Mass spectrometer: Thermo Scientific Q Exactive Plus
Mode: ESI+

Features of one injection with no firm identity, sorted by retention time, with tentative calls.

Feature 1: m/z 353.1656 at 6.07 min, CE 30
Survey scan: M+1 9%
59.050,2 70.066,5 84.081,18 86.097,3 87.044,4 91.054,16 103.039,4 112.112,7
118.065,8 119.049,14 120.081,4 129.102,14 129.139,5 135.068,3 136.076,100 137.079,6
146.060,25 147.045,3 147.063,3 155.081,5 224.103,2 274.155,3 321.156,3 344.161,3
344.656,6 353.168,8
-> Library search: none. Formula: undetermined. By mass alone: 136.076 C8H10NO+, 129.102 C6H13N2O+, 118.065 C8H8N+, 112.112 C7H14N+, 91.054 C7H7+, 84.081 C5H10N+, 70.066 C4H8N+. Often a marker: 136.076 (tyrosine immonium), 91.054 (benzyl or tropylium), 84.081 (lysine or pipecolate immonium); isomers are possible.

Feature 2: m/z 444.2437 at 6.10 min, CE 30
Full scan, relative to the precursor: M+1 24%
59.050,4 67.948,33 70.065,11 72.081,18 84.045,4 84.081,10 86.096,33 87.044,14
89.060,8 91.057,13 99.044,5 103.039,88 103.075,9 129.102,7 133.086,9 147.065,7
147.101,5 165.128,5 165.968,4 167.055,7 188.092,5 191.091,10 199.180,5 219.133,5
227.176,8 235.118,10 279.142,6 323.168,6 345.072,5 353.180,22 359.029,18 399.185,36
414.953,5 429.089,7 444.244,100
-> Best ion formula, uncertain: C18H38NO11+. This scan alone may not settle the call. Estimated probability 0.85.
Peak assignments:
  59.050: C3H7O+
  87.044: C4H7O2+
  89.060: C4H9O2+
  99.044: C5H7O2+
  103.039: C4H7O3+
  103.075: C5H11O2+
  147.065: C6H11O4+
  147.101: C7H15O3+
  165.128: C11H17O+
  167.055: C5H11O6+
  188.092: C8H14NO4+
  191.091: C8H15O5+
  235.118: C10H19O6+
  353.180: C15H29O9+ (loss of C3H9NO2)
  399.185: C16H31O11+ (loss of C2H7N)
  444.244: C18H38NO11+ precursor

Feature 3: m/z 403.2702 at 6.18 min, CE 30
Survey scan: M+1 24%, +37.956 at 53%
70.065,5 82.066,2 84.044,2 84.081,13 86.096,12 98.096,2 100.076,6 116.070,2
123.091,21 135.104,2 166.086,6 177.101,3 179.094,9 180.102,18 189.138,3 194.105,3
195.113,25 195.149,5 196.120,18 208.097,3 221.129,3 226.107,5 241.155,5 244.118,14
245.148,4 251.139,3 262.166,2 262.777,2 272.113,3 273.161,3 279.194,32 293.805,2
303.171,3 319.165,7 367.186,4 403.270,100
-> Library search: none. Candidate ion formulas, none certain: C22H35N4O3+ 0.41. By mass alone: 123.091 C7H11N2+, 116.070 C5H10NO2+, 100.076 C5H10NO+, 98.096 C6H12N+, 86.096 C5H12N+, 84.081 C5H10N+, 84.044 C4H6NO+, 82.066 C5H8N+, 70.065 C4H8N+. Often a marker: 86.096 (leucine or isoleucine immonium), 84.081 (lysine or pipecolate immonium), 70.065 (proline immonium); isomers are possible.

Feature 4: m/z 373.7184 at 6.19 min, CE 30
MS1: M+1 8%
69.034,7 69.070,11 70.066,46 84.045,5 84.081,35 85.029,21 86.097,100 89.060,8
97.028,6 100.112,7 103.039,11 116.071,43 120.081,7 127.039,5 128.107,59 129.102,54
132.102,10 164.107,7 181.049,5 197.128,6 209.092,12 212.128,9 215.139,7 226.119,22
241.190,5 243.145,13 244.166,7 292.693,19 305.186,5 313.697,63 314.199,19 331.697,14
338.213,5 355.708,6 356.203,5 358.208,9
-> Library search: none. Formula: undetermined. Neutral losses: C2H4O2 to 313.697. By mass alone: 164.107 C10H14NO+, 129.102 C6H13N2O+, 128.107 C7H14NO+, 127.039 C6H7O3+, 120.081 C8H10N+, 116.071 C5H10NO2+, 103.039 C4H7O3+, 100.112 C6H14N+, 97.028 C5H5O2+, 89.060 C4H9O2+, 86.097 C5H12N+, 85.029 C4H5O2+, 84.081 C5H10N+, 84.045 C4H6NO+, 70.066 C4H8N+, 69.070 C5H9+, 69.034 C4H5O+. Often a marker: 86.097 (leucine or isoleucine immonium), 84.081 (lysine or pipecolate immonium), 70.066 (proline immonium); isomers are possible.

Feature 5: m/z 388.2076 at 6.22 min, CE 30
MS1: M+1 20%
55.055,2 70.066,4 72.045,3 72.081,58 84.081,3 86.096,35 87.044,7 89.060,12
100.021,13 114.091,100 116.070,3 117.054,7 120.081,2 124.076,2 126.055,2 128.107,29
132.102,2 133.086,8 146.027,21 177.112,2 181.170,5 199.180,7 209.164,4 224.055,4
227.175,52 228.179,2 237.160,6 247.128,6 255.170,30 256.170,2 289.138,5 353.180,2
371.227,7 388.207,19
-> Best ion formula, uncertain: C17H30N3O7+. Estimated probability 0.55.
Peak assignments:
  70.066: C4H8N+
  72.081: C4H10N+
  86.096: C5H12N+
  87.044: C4H7O2+
  89.060: C4H9O2+
  114.091: C6H12NO+
  117.054: C5H9O3+
  128.107: C7H14NO+
  181.170: C11H21N2+
  199.180: C11H23N2O+
  209.164: C12H21N2O+
  227.175: C12H23N2O2+
  237.160: C13H21N2O2+
  247.128: C10H19N2O5+
  255.170: C13H23N2O3+
  289.138: C12H21N2O6+ (loss of C5H9NO)
  388.207: C17H30N3O7+ precursor

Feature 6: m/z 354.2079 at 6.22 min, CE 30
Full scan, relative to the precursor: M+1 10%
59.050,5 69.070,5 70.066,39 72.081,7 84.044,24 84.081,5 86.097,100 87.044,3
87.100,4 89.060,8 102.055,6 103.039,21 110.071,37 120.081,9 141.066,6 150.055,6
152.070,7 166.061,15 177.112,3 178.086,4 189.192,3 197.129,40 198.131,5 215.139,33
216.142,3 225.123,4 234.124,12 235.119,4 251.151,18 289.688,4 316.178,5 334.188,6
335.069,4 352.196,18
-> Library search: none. Formula: undetermined. By mass alone: 141.066 C6H9N2O2+, 120.081 C8H10N+, 110.071 C5H8N3+, 103.039 C4H7O3+, 102.055 C4H8NO2+, 89.060 C4H9O2+, 86.097 C5H12N+, 84.044 C4H6NO+, 72.081 C4H10N+, 70.066 C4H8N+, 59.050 C3H7O+. Often a marker: 110.071 (histidine immonium), 86.097 (leucine or isoleucine immonium), 84.044 (glutamate or glutamine fragment); isomers are possible.

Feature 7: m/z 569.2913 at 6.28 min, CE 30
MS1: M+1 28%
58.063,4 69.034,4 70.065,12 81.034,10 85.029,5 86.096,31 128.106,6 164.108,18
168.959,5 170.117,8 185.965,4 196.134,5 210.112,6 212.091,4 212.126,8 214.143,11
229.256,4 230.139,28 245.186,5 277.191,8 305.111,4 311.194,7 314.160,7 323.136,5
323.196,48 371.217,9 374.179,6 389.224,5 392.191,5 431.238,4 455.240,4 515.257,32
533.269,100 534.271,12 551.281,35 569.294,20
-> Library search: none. Formula: undetermined. Neutral losses: H2O to 551.281, 2 H2O to 533.269. By mass alone: 170.117 C9H16NO2+, 164.108 C10H14NO+, 86.096 C5H12N+, 81.034 C5H5O+, 70.065 C4H8N+. Often a marker: 86.096 (leucine or isoleucine immonium); isomers are possible.

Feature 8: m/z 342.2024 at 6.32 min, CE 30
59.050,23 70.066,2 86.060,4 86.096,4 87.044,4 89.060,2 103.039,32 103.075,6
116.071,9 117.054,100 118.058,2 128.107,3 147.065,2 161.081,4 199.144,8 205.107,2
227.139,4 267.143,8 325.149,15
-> Best ion formula, uncertain: C16H28N3O5+. Another ion of the same compound would help confirm this. Estimated probability 0.81. The spectrum may be mixed.
Peak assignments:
  59.050: C3H7O+
  86.060: C4H8NO+
  103.039: C4H7O3+
  103.075: C5H11O2+
  116.071: C5H10NO2+
  117.054: C5H9O3+
  161.081: C7H13O4+
  199.144: C10H19N2O2+
  227.139: C11H19N2O3+
